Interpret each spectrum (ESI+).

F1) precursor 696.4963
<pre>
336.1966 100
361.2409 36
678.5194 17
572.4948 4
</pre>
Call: Likely formula C39H70NO7P ([M+H]+, ion C39H71NO7P+). Likely class: Glycerophospholipids. This scan alone may not settle the call. It comes off at 51.8 min.
Assigned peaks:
  336.1966 C22H26NO2+
  361.2409 C25H31NO+•

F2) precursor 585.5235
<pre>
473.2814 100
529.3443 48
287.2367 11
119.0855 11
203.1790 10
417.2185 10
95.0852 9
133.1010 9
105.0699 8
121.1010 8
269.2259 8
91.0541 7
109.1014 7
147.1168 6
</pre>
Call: Ion formula probably C39H69O3+. This scan alone may not settle the call. Much of the strong signal is not assigned to this ion. It comes off at 48.0 min.

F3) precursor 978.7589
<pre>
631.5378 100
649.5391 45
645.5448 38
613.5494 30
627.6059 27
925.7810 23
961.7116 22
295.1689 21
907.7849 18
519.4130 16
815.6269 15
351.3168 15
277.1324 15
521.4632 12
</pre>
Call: Ion formula probably C57H104NO11+. Likely class: Glycerolipids. This scan alone may not settle the call. It comes off at 49.6 min.
Assigned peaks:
  295.1689 C20H23O2+
  627.6059 C43H79O2+
  645.5448 C41H73O5+
  649.5391 C40H73O6+

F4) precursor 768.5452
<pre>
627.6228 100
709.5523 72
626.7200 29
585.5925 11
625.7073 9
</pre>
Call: Ion formula probably C43H77NO8P+. What was isolated is the M+2 isotope of that ion. It comes off at 54.2 min.

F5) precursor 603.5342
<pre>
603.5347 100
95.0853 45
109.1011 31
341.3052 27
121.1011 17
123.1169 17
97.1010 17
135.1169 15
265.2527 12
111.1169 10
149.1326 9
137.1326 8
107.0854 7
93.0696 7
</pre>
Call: Likely formula C39H72O5 ([M+H-H2O]+, ion C39H71O4+). Likely class: Glycerolipids. It comes off at 50.6 min.
Assigned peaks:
  93.0696 C7H9+
  95.0853 C7H11+
  97.1010 C7H13+
  107.0854 C8H11+
  109.1011 C8H13+
  111.1169 C8H15+
  121.1011 C9H13+
  123.1169 C9H15+
  135.1169 C10H15+
  137.1326 C10H17+
  149.1326 C11H17+
  265.2527 C18H33O+
  341.3052 C21H41O3+
  603.5347 C39H71O4+ precursor

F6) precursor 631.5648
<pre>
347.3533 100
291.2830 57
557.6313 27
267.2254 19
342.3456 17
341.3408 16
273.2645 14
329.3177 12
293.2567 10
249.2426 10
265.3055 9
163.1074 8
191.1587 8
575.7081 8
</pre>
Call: Ion formula C41H75O4+; adduct and structure open. This scan alone may not settle the call. It comes off at 53.1 min.

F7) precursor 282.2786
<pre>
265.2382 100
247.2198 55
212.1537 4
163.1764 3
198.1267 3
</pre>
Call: Ion formula probably C18H36NO+. It comes off at 50.6 min.

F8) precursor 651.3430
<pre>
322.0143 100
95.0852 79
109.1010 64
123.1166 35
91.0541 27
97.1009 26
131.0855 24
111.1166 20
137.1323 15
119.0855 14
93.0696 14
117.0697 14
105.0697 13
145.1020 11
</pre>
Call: Small ions: 137.1323 C10H17+, 131.0855 C10H11+, 123.1166 C9H15+, 119.0855 C9H11+, 117.0697 C9H9+, 111.1166 C8H15+, 109.1010 C8H13+, 105.0697 C8H9+, 97.1009 C7H13+, 95.0852 C7H11+, 93.0696 C7H9+, 91.0541 C7H7+. It comes off at 51.6 min.

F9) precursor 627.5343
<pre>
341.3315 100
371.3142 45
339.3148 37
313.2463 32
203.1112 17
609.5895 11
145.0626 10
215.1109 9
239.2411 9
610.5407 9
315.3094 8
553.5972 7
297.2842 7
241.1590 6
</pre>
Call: Ion formula C41H71O4+; adduct and structure open. This scan alone may not settle the call. Much of the strong signal is not assigned to this ion. It comes off at 48.8 min.

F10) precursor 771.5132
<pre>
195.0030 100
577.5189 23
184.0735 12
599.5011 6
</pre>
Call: Ion formula probably C40H77NaO10P+. It comes off at 49.3 min.
Assigned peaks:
  184.0735 C9H12O4+•
  195.0030 C3H9NaO6P+

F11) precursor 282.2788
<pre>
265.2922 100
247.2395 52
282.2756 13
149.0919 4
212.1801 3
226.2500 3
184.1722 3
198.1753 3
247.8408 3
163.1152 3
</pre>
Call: Ion formula probably C18H36NO+. Much of the strong signal is not assigned to this ion. It comes off at 47.5 min.

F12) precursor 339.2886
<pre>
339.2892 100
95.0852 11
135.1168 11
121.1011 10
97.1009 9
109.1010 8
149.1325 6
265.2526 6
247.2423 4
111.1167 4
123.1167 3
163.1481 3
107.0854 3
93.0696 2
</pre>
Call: Likely formula C21H40O4 ([M+H-H2O]+, ion C21H39O3+). It comes off at 47.3 min.
Assigned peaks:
  93.0696 C7H9+
  95.0852 C7H11+
  97.1009 C7H13+
  107.0854 C8H11+
  109.1010 C8H13+
  111.1167 C8H15+
  121.1011 C9H13+
  123.1167 C9H15+
  135.1168 C10H15+
  149.1325 C11H17+
  163.1481 C12H19+
  247.2423 C18H31+ (C3H8O3 lost)
  265.2526 C18H33O+ (C3H6O2 lost)
  339.2892 C21H39O3+ precursor

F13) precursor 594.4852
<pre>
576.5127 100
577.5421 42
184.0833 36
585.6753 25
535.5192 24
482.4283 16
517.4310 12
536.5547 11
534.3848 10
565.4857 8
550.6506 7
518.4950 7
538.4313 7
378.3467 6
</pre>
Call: Ion formula C32H69NO6P+; adduct and structure open. This scan alone may not settle the call. It comes off at 49.9 min.

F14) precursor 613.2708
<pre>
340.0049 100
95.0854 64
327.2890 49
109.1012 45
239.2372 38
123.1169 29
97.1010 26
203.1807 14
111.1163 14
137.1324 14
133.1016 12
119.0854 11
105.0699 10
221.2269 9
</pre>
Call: Formula candidates: C27H41N4O12+, score 0.09. Small ions: 137.1324 C10H17+, 133.1016 C10H13+, 123.1169 C9H15+, 119.0854 C9H11+, 111.1163 C8H15+, 109.1012 C8H13+, 105.0699 C8H9+, 97.1010 C7H13+, 95.0854 C7H11+. It comes off at 47.6 min.

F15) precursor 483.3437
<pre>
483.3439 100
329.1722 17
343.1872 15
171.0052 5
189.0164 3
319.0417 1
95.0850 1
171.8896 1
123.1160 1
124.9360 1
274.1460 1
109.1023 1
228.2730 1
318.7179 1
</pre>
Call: Tentatively 2-O-(8-methylnonyl) 1-O-undecyl benzene-1,2-dicarboxylate, CCCCCCCCCCCOC(=O)c1ccccc1C(=O)OCCCCCCCC(C)C or a related isomer (C29H48O4, [M+Na]+). Likely class: Benzene and substituted derivatives. It comes off at 47.5 min.
Assigned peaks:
  95.0850 C7H11+
  123.1160 C9H15+
  189.0164 C8H6NaO4+
  329.1722 C18H26NaO4+
  343.1872 C19H28NaO4+
  483.3439 C29H48NaO4+ precursor
Chance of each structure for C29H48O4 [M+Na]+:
  1-O-decyl 2-O-undecyl benzene-1,2-dicarboxylate, CCCCCCCCCCCOC(=O)c1ccccc1C(=O)OCCCCCCCCCC, p=27%
  1-O-decyl 2-O-(9-methyldecyl) benzene-1,2-dicarboxylate, CCCCCCCCCCOC(=O)c1ccccc1C(=O)OCCCCCCCCC(C)C, p=10%
  CC(C)CCCCCCCCOC(=O)c1ccccc1C(=O)OCCCCCCCC(C)C, p=7%
  2-O-(8-methylnonyl) 1-O-undecyl benzene-1,2-dicarboxylate, CCCCCCCCCCCOC(=O)c1ccccc1C(=O)OCCCCCCCC(C)C, p=5%
  not listed, p=51%

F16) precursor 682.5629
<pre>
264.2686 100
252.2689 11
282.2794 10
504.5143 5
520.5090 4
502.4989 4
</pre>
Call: Likely the lipid HexCer 34:1;O2 (C40H77NO8, [M+H-H2O]+). It comes off at 52.3 min.
Assigned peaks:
  252.2689 C17H34N+
  264.2686 C18H34N+
  282.2794 C18H36NO+
  504.5143 C34H66NO+
  520.5090 C34H66NO2+

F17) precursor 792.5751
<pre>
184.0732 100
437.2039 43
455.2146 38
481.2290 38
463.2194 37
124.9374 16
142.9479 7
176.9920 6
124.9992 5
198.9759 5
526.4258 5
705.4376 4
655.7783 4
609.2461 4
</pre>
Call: Likely formula C42H82NO10P ([M+H]+, ion C42H83NO10P+). Much of the strong signal is not assigned to this ion. It comes off at 47.2 min.

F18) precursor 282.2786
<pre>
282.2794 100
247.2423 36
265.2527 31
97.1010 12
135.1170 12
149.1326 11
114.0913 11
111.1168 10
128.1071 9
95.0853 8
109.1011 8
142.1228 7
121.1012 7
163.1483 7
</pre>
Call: Tentatively the lipid FA 18:1 amide (C18H35NO, [M+H]+). It comes off at 52.7 min.
Assigned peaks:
  95.0853 C7H11+
  97.1010 C7H13+
  109.1011 C8H13+
  111.1168 C8H15+
  114.0913 C6H12NO+
  121.1012 C9H13+
  128.1071 C7H14NO+
  135.1170 C10H15+
  142.1228 C8H16NO+
  149.1326 C11H17+
  247.2423 C18H31+ (H2O + NH3 lost)
  265.2527 C18H33O+ (NH3 lost)
  282.2794 C18H36NO+ precursor

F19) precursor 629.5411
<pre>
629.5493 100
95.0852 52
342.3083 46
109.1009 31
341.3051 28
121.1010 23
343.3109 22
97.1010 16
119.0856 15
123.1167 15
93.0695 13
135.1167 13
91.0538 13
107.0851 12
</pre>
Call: Small ions: 135.1167 C10H15+, 123.1167 C9H15+, 121.1010 C9H13+, 119.0856 C9H11+, 109.1009 C8H13+, 107.0851 C8H11+, 97.1010 C7H13+, 95.0852 C7H11+, 93.0695 C7H9+, 91.0538 C7H7+. It comes off at 50.5 min.

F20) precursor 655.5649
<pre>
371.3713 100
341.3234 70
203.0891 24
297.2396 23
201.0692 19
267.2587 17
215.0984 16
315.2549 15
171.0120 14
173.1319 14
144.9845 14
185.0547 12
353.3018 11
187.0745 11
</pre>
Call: Ion formula C43H75O4+; adduct and structure open. This scan alone may not settle the call. It comes off at 52.2 min.

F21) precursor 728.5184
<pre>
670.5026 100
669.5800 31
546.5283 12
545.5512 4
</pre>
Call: Ion formula C38H76NNaO8P+; adduct and structure open. This scan alone may not settle the call. Much of the strong signal is not assigned to this ion. It comes off at 51.4 min.

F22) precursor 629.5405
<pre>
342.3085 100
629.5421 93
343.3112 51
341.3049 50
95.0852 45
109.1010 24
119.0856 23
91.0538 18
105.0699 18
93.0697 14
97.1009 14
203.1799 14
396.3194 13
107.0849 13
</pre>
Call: Ion formula probably C41H71O4+. What was isolated is the M+2 isotope of that ion. It comes off at 49.4 min.

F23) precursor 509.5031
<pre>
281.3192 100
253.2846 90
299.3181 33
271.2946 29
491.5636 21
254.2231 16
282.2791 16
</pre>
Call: Likely formula C32H64N2O2 ([M+H]+, ion C32H65N2O2+). Likely class: Fatty Acyls. This scan alone may not settle the call. It comes off at 54.2 min.
Assigned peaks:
  281.3192 C20H41+
  282.2791 C18H36NO+
Chance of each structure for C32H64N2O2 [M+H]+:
  N-[2-(tetradecanoylamino)ethyl]hexadecanamide, CCCCCCCCCCCCCCCC(=O)NCCNC(=O)CCCCCCCCCCCCC, p=45%
  not listed, p=55%

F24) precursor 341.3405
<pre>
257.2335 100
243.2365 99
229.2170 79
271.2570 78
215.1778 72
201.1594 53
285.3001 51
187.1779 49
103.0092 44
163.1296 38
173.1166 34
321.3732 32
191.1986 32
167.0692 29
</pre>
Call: Ion formula C22H45O2+; adduct and structure open. This scan alone may not settle the call. Much of the strong signal is not assigned to this ion. It comes off at 54.6 min.

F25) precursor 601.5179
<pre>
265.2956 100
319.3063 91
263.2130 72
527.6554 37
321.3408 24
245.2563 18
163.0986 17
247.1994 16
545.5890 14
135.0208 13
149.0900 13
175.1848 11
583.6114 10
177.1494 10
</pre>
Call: Ion formula probably C39H69O4+. It comes off at 54.5 min.

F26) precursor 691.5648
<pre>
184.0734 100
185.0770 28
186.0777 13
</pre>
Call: Reads as inorganic or metal-containing ion. This scan alone may not settle the call. It comes off at 48.2 min.

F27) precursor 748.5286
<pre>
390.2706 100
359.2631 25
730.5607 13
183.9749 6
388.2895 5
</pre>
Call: Ion formula probably C43H75NO7P+. This scan alone may not settle the call. It comes off at 53.6 min.

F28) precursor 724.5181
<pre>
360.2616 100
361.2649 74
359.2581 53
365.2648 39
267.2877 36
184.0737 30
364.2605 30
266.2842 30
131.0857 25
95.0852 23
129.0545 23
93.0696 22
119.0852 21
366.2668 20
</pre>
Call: Ion formula probably C41H73NO7P+. What was isolated is the M+2 isotope of that ion. It comes off at 53.3 min.

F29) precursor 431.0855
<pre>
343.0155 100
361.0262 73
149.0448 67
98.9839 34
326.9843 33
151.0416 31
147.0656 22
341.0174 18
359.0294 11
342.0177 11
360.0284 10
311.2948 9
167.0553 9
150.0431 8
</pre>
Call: Reads as metal adduct ion. It comes off at 50.5 min.

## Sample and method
Source: Homo sapiens
MS platform: LTQ Orbitrap Velos
Preparation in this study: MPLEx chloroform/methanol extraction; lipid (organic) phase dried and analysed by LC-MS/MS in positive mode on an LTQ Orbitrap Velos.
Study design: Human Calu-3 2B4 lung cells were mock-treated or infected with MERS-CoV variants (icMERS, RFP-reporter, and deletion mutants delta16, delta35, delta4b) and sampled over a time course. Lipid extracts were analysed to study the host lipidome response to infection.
Material: Calu-3 2B4 cells
Treatment: icMERS-CoV infection
Method: lipidomics, positive mode
Time: 7 hours
Data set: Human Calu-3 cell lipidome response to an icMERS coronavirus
